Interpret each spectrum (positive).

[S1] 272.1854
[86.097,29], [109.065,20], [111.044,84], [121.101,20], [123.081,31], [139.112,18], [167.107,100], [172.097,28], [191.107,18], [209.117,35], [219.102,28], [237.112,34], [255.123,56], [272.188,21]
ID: Peaks explained: 167.107 C10H15O2+, 111.044 C6H7O2+. Ion formula probably C14H26NO4+. Estimated probability 0.79. Retention 4.9 min.

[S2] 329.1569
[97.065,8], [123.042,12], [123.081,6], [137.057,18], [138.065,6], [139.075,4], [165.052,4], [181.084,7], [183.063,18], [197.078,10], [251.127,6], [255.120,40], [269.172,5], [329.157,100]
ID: Fragments: 183.063 C7H12NaO4+, 137.057 C6H10NaO2+, 123.042 C5H8NaO2+. Ion C14H26NaO7+, likely [M+Na]+ of C14H26O7; structure open. Estimated probability 0.79. Retention 5.1 min.

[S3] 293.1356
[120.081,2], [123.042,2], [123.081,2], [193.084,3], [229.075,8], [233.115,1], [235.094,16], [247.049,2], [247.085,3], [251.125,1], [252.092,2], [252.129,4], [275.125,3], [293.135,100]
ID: Losses from the precursor: H2O to 275.125. By mass alone: 120.081 C8H10N+. No confident formula. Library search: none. Retention 5.1 min.

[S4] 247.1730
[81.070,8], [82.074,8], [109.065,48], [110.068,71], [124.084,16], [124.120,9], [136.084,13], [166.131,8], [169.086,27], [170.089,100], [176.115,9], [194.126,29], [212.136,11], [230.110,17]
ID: Losses from the precursor: H2O + NH3 to 212.136. Ion formula probably C12H24NO4+. The selected precursor is its M+1 isotope peak. Retention 5.1 min.

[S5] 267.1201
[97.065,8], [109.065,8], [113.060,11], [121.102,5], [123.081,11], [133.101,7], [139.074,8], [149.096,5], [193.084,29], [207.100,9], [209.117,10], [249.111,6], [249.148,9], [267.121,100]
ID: Losses from the precursor: H2O to 249.111, C2H4O2 to 207.100. Ion C12H20NaO5+, likely [M+Na]+ of C12H20O5; structure open. Another ion of the same compound would help confirm this. Estimated probability 0.80. Retention 5.2 min.

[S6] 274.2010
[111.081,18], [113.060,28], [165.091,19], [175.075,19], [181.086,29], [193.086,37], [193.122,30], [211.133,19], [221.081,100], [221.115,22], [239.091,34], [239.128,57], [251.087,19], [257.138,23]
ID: Peaks explained: 193.122 C12H17O2+, 113.060 C6H9O2+, 111.081 C7H11O+. Ion formula probably C14H28NO4+. Much of the strong signal is not assigned to this ion. Retention 5.2 min.

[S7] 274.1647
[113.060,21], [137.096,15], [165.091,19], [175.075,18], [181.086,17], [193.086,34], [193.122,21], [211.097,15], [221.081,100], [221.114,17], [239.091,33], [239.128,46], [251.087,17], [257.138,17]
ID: Losses from the precursor: NH3 to 257.138, H2O + NH3 to 239.128. Main product ions: 239.128 C13H19O4+, 193.086 C11H13O3+. Ion C13H24NO5+, likely [M+NH4]+ of C13H20O5; structure open. Estimated probability 0.97. Retention 5.2 min.

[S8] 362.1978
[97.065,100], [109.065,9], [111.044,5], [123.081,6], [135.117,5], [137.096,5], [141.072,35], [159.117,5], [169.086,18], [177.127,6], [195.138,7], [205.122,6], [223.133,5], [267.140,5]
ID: Ion formula probably C20H28NO5+. The call may need more than this one scan. Estimated probability 0.50. Retention 5.3 min.

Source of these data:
MS platform: Q Exactive
Run type: blank
Method: positive mode
Dataset: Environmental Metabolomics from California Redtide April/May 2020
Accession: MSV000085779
